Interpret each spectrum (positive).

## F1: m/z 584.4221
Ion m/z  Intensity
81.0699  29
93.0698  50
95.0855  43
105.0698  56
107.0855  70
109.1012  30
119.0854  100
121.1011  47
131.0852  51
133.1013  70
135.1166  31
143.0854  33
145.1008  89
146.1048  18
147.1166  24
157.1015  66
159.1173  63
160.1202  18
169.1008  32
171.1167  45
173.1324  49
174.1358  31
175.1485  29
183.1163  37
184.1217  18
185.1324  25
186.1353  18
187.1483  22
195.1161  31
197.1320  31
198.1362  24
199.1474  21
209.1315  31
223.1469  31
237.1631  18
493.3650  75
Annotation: Low-mass fragments fit 173.1324 C13H17+, 171.1167 C13H15+, 169.1008 C13H13+, 159.1173 C12H15+, 157.1015 C12H13+, 147.1166 C11H15+, 145.1008 C11H13+, 143.0854 C11H11+, 135.1166 C10H15+, 133.1013 C10H13+, 131.0852 C10H11+, 121.1011 C9H13+, 119.0854 C9H11+, 109.1012 C8H13+, 107.0855 C8H11+, 105.0698 C8H9+, 95.0855 C7H11+, 93.0698 C7H9+, 81.0699 C6H9+. RT = 484 s

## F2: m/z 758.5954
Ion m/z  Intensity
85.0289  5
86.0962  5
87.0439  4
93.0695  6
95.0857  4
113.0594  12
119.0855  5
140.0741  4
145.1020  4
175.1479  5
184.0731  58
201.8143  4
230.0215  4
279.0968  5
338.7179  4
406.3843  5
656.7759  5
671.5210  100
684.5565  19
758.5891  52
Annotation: Low-mass fragments fit 113.0594 C6H9O2+, 93.0695 C7H9+, 86.0962 C5H12N+. RT = 494 s

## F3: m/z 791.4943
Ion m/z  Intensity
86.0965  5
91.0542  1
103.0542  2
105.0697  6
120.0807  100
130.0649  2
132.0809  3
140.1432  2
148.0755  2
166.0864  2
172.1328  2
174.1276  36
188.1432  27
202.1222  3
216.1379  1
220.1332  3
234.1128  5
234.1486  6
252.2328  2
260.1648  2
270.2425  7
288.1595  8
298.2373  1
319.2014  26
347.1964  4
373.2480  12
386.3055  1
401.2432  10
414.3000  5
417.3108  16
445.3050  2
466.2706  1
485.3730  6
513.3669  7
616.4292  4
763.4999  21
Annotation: Ion formula probably C45H67N4O8+. RT = 496 s.
Annotated peaks: 86.0965 = C5H12N+ | 105.0697 = C8H9+ | 120.0807 = C8H10N+ | 174.1276 = C12H16N+ | 188.1432 = C13H18N+ | 234.1128 = C13H16NO3+ | 234.1486 = C14H20NO2+ | 270.2425 = C16H32NO2+ | 288.1595 = C17H22NO3+ | 319.2014 = C18H27N2O3+ | 347.1964 = C19H27N2O4+ | 373.2480 = C22H33N2O3+ | 401.2432 = C23H33N2O4+ | 414.3000 = C26H40NO3+ | 417.3108 = C25H41N2O3+ | 485.3730 = C30H49N2O3+ | 513.3669 = C31H49N2O4+ | 763.4999 = C44H67N4O7+ (loss of CO)

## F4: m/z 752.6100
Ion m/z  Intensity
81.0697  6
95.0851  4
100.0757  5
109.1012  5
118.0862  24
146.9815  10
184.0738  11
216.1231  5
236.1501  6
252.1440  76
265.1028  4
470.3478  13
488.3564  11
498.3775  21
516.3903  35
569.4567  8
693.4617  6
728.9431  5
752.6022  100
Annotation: Low-mass fragments fit 118.0862 C5H12NO2+, 109.1012 C8H13+, 100.0757 C5H10NO+, 95.0851 C7H11+, 81.0697 C6H9+. RT = 499 s

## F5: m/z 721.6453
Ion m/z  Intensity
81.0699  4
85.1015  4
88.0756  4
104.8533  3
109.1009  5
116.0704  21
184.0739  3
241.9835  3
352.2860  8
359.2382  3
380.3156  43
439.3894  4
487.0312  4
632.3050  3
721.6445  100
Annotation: Candidate ion formulas, none certain: C44H85N2O5+ (74% of fragment height). Under C44H85N2O5+: main product ions: 439.3894 C26H51N2O3+, 380.3156 C23H42NO3+, 116.0704 C5H10NO2+, 109.1009 C8H13+, 88.0756 C4H10NO+, 85.1015 C6H13+, 81.0699 C6H9+. RT = 500 s

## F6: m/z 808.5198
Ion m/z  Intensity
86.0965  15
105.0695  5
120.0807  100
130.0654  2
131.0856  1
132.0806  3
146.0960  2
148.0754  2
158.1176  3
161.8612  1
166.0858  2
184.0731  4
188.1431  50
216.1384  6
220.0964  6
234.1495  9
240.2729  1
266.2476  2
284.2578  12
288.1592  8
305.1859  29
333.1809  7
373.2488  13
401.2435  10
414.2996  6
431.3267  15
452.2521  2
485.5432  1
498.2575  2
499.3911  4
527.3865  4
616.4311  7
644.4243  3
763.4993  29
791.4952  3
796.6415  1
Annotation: Ion formula probably C45H70N5O8+. RT = 502 s.
Annotated peaks: 86.0965 = C5H12N+ | 105.0695 = C8H9+ | 120.0807 = C8H10N+ | 188.1431 = C13H18N+ | 216.1384 = C14H18NO+ | 220.0964 = C12H14NO3+ | 234.1495 = C14H20NO2+ | 284.2578 = C17H34NO2+ | 288.1592 = C17H22NO3+ | 305.1859 = C17H25N2O3+ | 333.1809 = C18H25N2O4+ | 373.2488 = C22H33N2O3+ | 401.2435 = C23H33N2O4+ | 414.2996 = C26H40NO3+ | 431.3267 = C26H43N2O3+ | 616.4311 = C35H58N3O6+ (loss of C10H12N2O2) | 763.4993 = C44H67N4O7+ (loss of CH3NO)

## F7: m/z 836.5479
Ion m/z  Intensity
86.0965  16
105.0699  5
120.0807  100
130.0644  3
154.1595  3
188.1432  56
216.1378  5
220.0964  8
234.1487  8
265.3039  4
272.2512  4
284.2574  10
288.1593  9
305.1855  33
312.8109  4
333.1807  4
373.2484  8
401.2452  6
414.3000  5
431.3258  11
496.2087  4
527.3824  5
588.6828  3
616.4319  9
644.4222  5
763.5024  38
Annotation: Low-mass fragments fit 120.0807 C8H10N+, 105.0699 C8H9+, 86.0965 C5H12N+. RT = 504 s

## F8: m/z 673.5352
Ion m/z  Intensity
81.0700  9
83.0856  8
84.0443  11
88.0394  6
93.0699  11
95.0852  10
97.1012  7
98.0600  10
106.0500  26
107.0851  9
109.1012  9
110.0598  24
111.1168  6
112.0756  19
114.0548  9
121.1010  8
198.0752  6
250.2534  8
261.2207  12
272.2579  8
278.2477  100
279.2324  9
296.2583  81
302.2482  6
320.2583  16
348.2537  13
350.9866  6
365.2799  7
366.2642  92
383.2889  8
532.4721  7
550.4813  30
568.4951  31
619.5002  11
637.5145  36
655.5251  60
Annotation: Likely formula C37H72N2O8 ([M+H]+, ion C37H73N2O8+). RT = 504 s.
Annotated peaks: 81.0700 = C6H9+ | 83.0856 = C6H11+ | 84.0443 = C4H6NO+ | 88.0394 = C3H6NO2+ | 93.0699 = C7H9+ | 95.0852 = C7H11+ | 97.1012 = C7H13+ | 98.0600 = C5H8NO+ | 106.0500 = C3H8NO3+ | 107.0851 = C8H11+ | 109.1012 = C8H13+ | 110.0598 = C6H8NO+ | 111.1168 = C8H15+ | 112.0756 = C6H10NO+ | 114.0548 = C5H8NO2+ | 121.1010 = C9H13+ | 198.0752 = C9H12NO4+ | 250.2534 = C17H32N+ | 261.2207 = C18H29O+ | 272.2579 = C16H34NO2+ | 278.2477 = C18H32NO+ | 279.2324 = C18H31O2+ | 296.2583 = C18H34NO2+ | 302.2482 = C20H32NO+ | 320.2583 = C20H34NO2+ | 348.2537 = C21H34NO3+ | 365.2799 = C21H37N2O3+ | 366.2642 = C21H36NO4+ | 383.2889 = C21H39N2O4+ | 532.4721 = C34H62NO3+ (loss of C3H11NO5) | 550.4813 = C34H64NO4+ (loss of C3H9NO4) | 568.4951 = C34H66NO5+ (loss of C3H7NO3) | 637.5145 = C37H69N2O6+ (loss of 2 H2O) | 655.5251 = C37H71N2O7+ (loss of H2O)

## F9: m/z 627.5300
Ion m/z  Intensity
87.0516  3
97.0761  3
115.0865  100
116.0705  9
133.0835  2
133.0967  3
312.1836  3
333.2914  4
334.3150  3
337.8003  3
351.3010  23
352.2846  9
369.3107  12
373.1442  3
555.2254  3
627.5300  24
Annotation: Likely formula C36H70N2O6 ([M+H]+, ion C36H71N2O6+). Likely class: Carboxylic acids and derivatives. RT = 505 s.
Annotated peaks: 115.0865 = C5H11N2O+ | 116.0705 = C5H10NO2+ | 351.3010 = C21H39N2O2+ | 352.2846 = C21H38NO3+ | 369.3107 = C21H41N2O3+ | 627.5300 = precursor

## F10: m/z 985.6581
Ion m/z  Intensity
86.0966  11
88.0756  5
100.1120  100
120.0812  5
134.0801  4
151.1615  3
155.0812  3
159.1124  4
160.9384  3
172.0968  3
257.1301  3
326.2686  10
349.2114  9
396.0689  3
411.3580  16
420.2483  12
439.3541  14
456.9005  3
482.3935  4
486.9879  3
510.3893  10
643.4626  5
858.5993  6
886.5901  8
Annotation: [M+H]+ of C53H88N6O11; a weak lead is CCCCCCCCCCC1OC(=O)C(CC(C)C)N(C)C(=O)C(C(C)C)NC(=O)C(Cc2ccccc2)NC(=O)C(C(C)CC)OC(=O)C(C(C)OC)NC(=O)C(C)NC(=O)C(CC(C)C)NC1=O or something close to it. Likely class: Peptidomimetics. RT = 506 s.
Ranked candidates for C53H88N6O11 [M+H]+: CCCCCCCCCCC1OC(=O)C(CC(C)C)N(C)C(=O)C(C(C)C)NC(=O)C(Cc2ccccc2)NC(=O)C(C(C)CC)OC(=O)C(C(C)OC)NC(=O)C(C)NC(=O)C(CC(C)C)NC1=O (0.19) | not listed (0.81)
Annotated peaks: 86.0966 = C5H12N+ | 88.0756 = C4H10NO+ | 100.1120 = C6H14N+ | 120.0812 = C8H10N+ | 326.2686 = C19H36NO3+ | 349.2114 = C19H29N2O4+ | 411.3580 = C24H47N2O3+ | 420.2483 = C22H34N3O5+ | 510.3893 = C28H52N3O5+ | 643.4626 = C33H63N4O8+ | 858.5993 = C52H80N3O7+ (loss of CH9N3O4) | 886.5901 = C48H80N5O10+ (loss of C5H9NO)

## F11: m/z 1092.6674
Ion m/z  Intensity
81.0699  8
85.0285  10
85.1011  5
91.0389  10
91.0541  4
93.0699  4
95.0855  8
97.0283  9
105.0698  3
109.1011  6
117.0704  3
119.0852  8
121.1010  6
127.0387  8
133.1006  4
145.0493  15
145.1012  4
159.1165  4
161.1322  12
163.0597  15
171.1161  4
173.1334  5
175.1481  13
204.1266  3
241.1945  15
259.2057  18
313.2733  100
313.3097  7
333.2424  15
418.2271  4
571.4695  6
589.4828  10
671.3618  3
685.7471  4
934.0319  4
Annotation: Low-mass fragments fit 161.1322 C12H17+, 127.0387 C6H7O3+, 121.1010 C9H13+, 119.0852 C9H11+, 109.1011 C8H13+, 97.0283 C5H5O2+, 95.0855 C7H11+, 91.0389 C3H7O3+, 85.0285 C4H5O2+, 81.0699 C6H9+. RT = 510 s

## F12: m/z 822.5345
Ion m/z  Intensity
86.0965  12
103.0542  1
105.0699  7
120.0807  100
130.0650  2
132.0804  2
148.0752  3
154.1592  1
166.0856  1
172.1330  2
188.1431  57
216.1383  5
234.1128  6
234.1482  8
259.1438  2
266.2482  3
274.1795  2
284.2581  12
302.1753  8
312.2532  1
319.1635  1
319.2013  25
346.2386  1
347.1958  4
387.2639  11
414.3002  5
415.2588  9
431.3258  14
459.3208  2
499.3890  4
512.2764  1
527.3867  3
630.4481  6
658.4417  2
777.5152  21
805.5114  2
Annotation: Precursor loses CH3NO to 777.5152. Low-mass fragments fit 120.0807 C8H10N+, 105.0699 C8H9+, 86.0965 C5H12N+. RT = 516 s

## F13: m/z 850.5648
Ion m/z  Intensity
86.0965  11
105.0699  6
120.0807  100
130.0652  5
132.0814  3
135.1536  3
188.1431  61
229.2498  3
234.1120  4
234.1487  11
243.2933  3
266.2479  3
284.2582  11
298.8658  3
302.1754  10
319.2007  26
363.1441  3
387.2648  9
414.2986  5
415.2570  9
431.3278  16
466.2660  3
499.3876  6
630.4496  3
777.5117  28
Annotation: Low-mass fragments fit 120.0807 C8H10N+, 105.0699 C8H9+, 86.0965 C5H12N+. RT = 518 s

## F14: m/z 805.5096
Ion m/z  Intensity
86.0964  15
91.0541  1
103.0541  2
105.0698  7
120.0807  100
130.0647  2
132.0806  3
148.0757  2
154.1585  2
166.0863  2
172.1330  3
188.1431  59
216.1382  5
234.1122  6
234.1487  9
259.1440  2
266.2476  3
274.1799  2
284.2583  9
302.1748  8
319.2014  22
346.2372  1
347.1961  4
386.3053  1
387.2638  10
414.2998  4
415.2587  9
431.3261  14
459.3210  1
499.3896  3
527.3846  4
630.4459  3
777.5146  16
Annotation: Ion formula probably C46H69N4O8+. RT = 518 s.
Annotated peaks: 86.0964 = C5H12N+ | 105.0698 = C8H9+ | 120.0807 = C8H10N+ | 188.1431 = C13H18N+ | 216.1382 = C14H18NO+ | 234.1122 = C13H16NO3+ | 234.1487 = C14H20NO2+ | 284.2583 = C17H34NO2+ | 302.1748 = C18H24NO3+ | 319.2014 = C18H27N2O3+ | 347.1961 = C19H27N2O4+ | 387.2638 = C23H35N2O3+ | 414.2998 = C26H40NO3+ | 415.2587 = C24H35N2O4+ | 431.3261 = C26H43N2O3+ | 527.3846 = C32H51N2O4+ | 777.5146 = C45H69N4O7+ (loss of CO)

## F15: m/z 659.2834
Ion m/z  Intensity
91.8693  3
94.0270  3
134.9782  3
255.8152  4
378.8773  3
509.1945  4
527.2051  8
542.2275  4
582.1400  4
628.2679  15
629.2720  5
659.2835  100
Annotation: Ion formula probably C37H40N4NaO6+. RT = 525 s.
Ranked candidates for C37H40N4O6 [M+Na]+: C=CC1=C(C)C2=CC3=NC(=C(CC(=O)OC)C4=NC(=CC5=NC(=CC1=N2)C(C)=C5CC)C(C)=C4C(=O)OC)C(CCC(=O)OC)C3C (0.19) | C=Cc1c2[nH]c(c1C)C=C1NC(=C3c4[nH]c(c(C)c4C(=O)C3C(=O)OC)C=c3[nH]c(c(C=O)c3CC)=C2)C(CCC(=O)OCC)C1C (0.19) | not listed (0.62)
Annotated peaks: 94.0270 = C3H5NNaO+ | 527.2051 = C31H28N4NaO3+ (loss of C6H12O3) | 628.2679 = C36H37N4NaO5+• | 659.2835 = precursor

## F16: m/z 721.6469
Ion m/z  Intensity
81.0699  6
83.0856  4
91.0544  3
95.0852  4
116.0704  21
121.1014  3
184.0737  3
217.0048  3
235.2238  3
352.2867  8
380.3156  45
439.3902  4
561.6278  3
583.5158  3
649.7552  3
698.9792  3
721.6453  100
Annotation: Low-mass fragments fit 121.1014 C9H13+, 116.0704 C5H10NO2+, 95.0852 C7H11+, 91.0544 C7H7+, 83.0856 C6H11+, 81.0699 C6H9+. Candidate ion formulas, none certain: C44H85N2O5+ (72% of fragment height). RT = 525 s

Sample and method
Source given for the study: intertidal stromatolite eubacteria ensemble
Instrument: Q Exactive
Preparation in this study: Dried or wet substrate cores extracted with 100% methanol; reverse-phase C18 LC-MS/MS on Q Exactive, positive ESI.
Sample metadata: material: stromatolite substrate core; setting: Middle of pool; extract: methanol (100%); time: day 2; method: C18 reverse phase, positive ESI, Q Exactive; core depth: top
Project: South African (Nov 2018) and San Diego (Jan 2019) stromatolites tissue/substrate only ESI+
